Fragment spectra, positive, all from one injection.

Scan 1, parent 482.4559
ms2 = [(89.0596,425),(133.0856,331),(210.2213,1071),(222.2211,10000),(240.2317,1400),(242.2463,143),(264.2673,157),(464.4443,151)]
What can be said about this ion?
Likely the lipid Cer 30:1;O2 (C30H59NO3, [M+H]+). Retention time: 15.2 min. CE 27.5.
Fragment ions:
210.2213 C14H28N+
222.2211 C15H28N+
240.2317 C15H30NO+

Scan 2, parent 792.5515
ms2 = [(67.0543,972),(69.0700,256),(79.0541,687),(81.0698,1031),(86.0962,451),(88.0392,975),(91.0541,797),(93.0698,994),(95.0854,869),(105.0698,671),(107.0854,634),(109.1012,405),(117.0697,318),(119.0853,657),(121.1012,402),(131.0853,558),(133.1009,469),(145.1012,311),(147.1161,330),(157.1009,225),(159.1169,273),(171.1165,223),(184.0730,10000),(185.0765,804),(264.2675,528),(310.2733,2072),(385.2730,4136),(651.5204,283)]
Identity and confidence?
Best ion formula, uncertain: C45H79NO8P+. The spectrum may be mixed. Retention time: 15.2 min. CE 27.5.
Fragment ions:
67.0543 C5H7+
79.0541 C6H7+
81.0698 C6H9+
86.0962 C5H12N+
88.0392 C3H6NO2+
91.0541 C7H7+
93.0698 C7H9+
95.0854 C7H11+
105.0698 C8H9+
107.0854 C8H11+
109.1012 C8H13+
119.0853 C9H11+
121.1012 C9H13+
131.0853 C10H11+
133.1009 C10H13+
264.2675 C18H34N+
310.2733 C19H36NO2+
385.2730 C25H37O3+

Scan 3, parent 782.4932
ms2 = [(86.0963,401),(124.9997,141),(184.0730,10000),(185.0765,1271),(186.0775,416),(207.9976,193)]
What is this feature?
Best ion formula, uncertain: C42H73NO10P+. The spectrum may be mixed. Retention time: 15.2 min. CE 27.5.
Fragment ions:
86.0963 C5H12N+

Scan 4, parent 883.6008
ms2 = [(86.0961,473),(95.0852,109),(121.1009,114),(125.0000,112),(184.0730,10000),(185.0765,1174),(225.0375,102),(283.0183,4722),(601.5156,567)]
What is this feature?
Likely the lipid PC 44:10 (C52H84NO8P, [M+H]+). The selected precursor is its M+1 isotope peak. The spectrum may be mixed. Retention time: 15.3 min. CE 27.5.

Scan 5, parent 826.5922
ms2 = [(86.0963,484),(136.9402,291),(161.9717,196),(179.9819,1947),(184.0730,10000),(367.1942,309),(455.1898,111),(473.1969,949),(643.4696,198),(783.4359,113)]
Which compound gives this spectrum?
Likely the lipid PC 38:4;O (C46H84NO9P, [M+H]+). The spectrum may be mixed. Retention time: 15.3 min. CE 27.5.
Fragment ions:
86.0963 C5H12N+

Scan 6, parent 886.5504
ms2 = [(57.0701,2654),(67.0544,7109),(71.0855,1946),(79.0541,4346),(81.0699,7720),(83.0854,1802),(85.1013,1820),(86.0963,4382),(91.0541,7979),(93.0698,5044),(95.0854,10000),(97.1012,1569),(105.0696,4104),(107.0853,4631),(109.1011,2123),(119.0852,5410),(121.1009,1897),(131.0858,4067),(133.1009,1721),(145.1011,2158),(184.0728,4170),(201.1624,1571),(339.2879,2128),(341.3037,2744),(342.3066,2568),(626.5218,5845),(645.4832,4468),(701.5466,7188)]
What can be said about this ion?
Fragments with one fitting formula: 145.1011 C11H13+, 133.1009 C10H13+, 131.0858 C10H11+, 121.1009 C9H13+, 119.0852 C9H11+, 109.1011 C8H13+, 107.0853 C8H11+, 105.0696 C8H9+, 97.1012 C7H13+, 95.0854 C7H11+, 93.0698 C7H9+, 91.0541 C7H7+, 86.0963 C5H12N+, 85.1013 C6H13+, 83.0854 C6H11+, 81.0699 C6H9+, 79.0541 C6H7+, 71.0855 C5H11+, 67.0544 C5H7+, 57.0701 C4H9+. Retention time: 15.3 min. CE 27.5.

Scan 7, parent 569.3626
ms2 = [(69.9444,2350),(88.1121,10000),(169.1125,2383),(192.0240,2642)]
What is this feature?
The ion is C30H58KO5S+. This ion alone may not settle the call. Retention time: 15.3 min. CE 27.5.

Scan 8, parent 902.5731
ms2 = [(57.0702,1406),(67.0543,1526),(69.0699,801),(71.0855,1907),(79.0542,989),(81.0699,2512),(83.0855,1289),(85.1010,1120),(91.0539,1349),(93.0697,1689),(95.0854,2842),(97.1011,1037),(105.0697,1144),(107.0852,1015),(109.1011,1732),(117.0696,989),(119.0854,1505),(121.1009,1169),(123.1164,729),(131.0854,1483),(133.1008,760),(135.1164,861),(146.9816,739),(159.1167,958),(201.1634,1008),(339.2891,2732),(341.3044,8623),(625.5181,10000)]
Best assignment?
Ion C47H85NO13P+, likely [M+NH4]+ of C47H81O13P; structure open. Likely class: Glycerophospholipids. This scan alone may not settle the call. Retention time: 15.3 min. CE 27.5.
Fragment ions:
57.0702 C4H9+
67.0543 C5H7+
69.0699 C5H9+
71.0855 C5H11+
79.0542 C6H7+
81.0699 C6H9+
83.0855 C6H11+
85.1010 C6H13+
91.0539 C7H7+
93.0697 C7H9+
95.0854 C7H11+
97.1011 C7H13+
105.0697 C8H9+
107.0852 C8H11+
109.1011 C8H13+
117.0696 C9H9+
119.0854 C9H11+
121.1009 C9H13+
123.1164 C9H15+
131.0854 C10H11+
133.1008 C10H13+
135.1164 C10H15+
159.1167 C12H15+
201.1634 C15H21+
339.2891 C21H39O3+
341.3044 C21H41O3+
625.5181 C41H69O4+

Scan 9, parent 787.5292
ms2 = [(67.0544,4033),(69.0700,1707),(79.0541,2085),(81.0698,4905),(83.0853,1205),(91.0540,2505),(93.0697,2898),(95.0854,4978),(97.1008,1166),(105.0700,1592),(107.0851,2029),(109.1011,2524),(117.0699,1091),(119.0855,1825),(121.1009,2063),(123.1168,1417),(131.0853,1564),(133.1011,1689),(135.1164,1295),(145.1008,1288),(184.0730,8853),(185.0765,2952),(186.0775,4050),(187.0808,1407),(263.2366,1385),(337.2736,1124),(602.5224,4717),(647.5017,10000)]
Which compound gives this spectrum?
Fragments with one fitting formula: 145.1008 C11H13+, 135.1164 C10H15+, 133.1011 C10H13+, 131.0853 C10H11+, 123.1168 C9H15+, 121.1009 C9H13+, 119.0855 C9H11+, 117.0699 C9H9+, 109.1011 C8H13+, 107.0851 C8H11+, 105.0700 C8H9+, 97.1008 C7H13+, 95.0854 C7H11+, 93.0697 C7H9+, 91.0540 C7H7+, 83.0853 C6H11+, 81.0698 C6H9+, 79.0541 C6H7+, 69.0700 C5H9+, 67.0544 C5H7+. Retention time: 15.3 min. CE 27.5.

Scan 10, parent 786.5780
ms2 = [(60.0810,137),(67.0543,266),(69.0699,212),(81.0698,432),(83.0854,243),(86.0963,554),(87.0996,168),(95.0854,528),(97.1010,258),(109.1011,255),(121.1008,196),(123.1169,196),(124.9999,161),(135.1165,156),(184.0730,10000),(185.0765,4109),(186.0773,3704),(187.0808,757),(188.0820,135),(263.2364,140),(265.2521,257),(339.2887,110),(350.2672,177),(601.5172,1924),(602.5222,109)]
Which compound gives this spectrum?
Fragments with one fitting formula: 95.0854 C7H11+, 86.0963 C5H12N+. Retention time: 15.4 min. CE 27.5.

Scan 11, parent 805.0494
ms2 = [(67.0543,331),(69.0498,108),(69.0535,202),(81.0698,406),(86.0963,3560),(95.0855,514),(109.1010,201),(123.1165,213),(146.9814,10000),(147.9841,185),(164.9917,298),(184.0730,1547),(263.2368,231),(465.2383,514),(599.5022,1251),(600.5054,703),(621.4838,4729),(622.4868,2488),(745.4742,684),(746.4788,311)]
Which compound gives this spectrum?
Fragments with one fitting formula: 95.0855 C7H11+, 86.0963 C5H12N+. The spectrum may be mixed. Retention time: 15.4 min. CE 27.5.

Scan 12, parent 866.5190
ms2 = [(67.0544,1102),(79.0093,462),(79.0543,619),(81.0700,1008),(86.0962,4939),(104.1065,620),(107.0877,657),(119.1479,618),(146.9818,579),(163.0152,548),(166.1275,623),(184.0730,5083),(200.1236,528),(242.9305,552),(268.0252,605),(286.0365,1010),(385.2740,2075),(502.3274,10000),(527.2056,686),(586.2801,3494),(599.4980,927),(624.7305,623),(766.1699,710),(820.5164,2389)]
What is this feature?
Precursor loses CH2O2 to 820.5164. Fragments with one fitting formula: 104.1065 C5H14NO+, 86.0962 C5H12N+, 81.0700 C6H9+, 79.0543 C6H7+, 67.0544 C5H7+. Retention time: 15.4 min. CE 27.5.

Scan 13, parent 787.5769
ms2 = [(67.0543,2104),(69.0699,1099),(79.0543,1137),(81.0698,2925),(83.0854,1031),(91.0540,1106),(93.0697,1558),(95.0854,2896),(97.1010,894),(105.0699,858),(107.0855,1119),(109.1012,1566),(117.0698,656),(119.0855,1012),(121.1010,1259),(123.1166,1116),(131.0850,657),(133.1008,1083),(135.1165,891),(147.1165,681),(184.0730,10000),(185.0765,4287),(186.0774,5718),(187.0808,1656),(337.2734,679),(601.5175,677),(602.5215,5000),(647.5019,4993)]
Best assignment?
Fragments with one fitting formula: 147.1165 C11H15+, 135.1165 C10H15+, 133.1008 C10H13+, 131.0850 C10H11+, 123.1166 C9H15+, 121.1010 C9H13+, 119.0855 C9H11+, 117.0698 C9H9+, 109.1012 C8H13+, 107.0855 C8H11+, 105.0699 C8H9+, 97.1010 C7H13+, 95.0854 C7H11+, 93.0697 C7H9+, 91.0540 C7H7+, 83.0854 C6H11+, 81.0698 C6H9+, 79.0543 C6H7+, 69.0699 C5H9+, 67.0543 C5H7+. The spectrum may be mixed. Retention time: 15.4 min. CE 27.5.

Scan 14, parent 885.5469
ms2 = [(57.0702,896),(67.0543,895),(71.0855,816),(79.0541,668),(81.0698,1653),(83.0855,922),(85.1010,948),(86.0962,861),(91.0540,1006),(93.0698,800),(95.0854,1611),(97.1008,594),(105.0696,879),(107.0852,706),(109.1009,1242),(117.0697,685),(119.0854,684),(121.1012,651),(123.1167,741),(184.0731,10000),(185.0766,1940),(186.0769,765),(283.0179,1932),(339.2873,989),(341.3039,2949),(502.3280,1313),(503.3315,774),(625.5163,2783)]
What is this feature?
Fragments with one fitting formula: 123.1167 C9H15+, 121.1012 C9H13+, 119.0854 C9H11+, 117.0697 C9H9+, 109.1009 C8H13+, 107.0852 C8H11+, 105.0696 C8H9+, 97.1008 C7H13+, 95.0854 C7H11+, 93.0698 C7H9+, 91.0540 C7H7+, 86.0962 C5H12N+, 85.1010 C6H13+, 83.0855 C6H11+, 81.0698 C6H9+, 79.0541 C6H7+, 71.0855 C5H11+, 67.0543 C5H7+, 57.0702 C4H9+. Retention time: 15.5 min. CE 27.5.

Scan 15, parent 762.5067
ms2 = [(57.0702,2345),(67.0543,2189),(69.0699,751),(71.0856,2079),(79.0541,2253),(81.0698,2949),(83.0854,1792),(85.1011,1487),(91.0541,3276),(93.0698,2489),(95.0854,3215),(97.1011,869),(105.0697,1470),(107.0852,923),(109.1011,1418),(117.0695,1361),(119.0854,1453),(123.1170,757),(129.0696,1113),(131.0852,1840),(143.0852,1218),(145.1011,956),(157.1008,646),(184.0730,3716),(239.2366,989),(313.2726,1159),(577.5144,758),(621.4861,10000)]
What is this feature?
Fragments with one fitting formula: 157.1008 C12H13+, 145.1011 C11H13+, 143.0852 C11H11+, 131.0852 C10H11+, 129.0696 C10H9+, 123.1170 C9H15+, 119.0854 C9H11+, 117.0695 C9H9+, 109.1011 C8H13+, 107.0852 C8H11+, 105.0697 C8H9+, 97.1011 C7H13+, 95.0854 C7H11+, 93.0698 C7H9+, 91.0541 C7H7+, 85.1011 C6H13+, 83.0854 C6H11+, 81.0698 C6H9+, 79.0541 C6H7+, 71.0856 C5H11+, 69.0699 C5H9+, 67.0543 C5H7+, 57.0702 C4H9+. Retention time: 15.5 min. CE 27.5.

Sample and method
Instrument: Thermo Q Exactive Orbitrap
Run details: method: positive mode; run type: pooled QC; sample source: Heart; material: Heart; chromatography: Reversed phase; Imtakt Cadenza CD-C18 (150 x 2.1mm, 3um); genotype: CHCHD10 S55L Het
Study: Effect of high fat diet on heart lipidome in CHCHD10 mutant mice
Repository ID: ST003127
